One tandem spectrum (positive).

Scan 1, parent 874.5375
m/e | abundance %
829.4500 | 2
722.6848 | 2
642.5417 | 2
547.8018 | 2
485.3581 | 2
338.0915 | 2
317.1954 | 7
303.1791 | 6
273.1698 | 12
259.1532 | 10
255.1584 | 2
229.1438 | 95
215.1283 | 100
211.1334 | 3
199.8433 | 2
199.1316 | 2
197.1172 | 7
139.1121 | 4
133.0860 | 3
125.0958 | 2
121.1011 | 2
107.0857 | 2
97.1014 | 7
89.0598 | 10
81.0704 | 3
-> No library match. No confident formula. Fragments with one fitting formula: 97.1014 C7H13+, 89.0598 C4H9O2+. Observed at 555 s.

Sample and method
Source given for the study: environmental samples
MS platform: Q Exactive
Study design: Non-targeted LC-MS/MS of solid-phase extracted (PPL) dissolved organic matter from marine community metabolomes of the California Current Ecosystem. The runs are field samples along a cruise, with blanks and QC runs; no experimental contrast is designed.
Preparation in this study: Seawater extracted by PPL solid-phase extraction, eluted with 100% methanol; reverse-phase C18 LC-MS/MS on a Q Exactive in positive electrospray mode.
Run details: material: seawater dissolved organic matter; method: C18 reverse phase, positive ESI, Q Exactive; extract: PPL solid-phase extraction, methanol elution
Title: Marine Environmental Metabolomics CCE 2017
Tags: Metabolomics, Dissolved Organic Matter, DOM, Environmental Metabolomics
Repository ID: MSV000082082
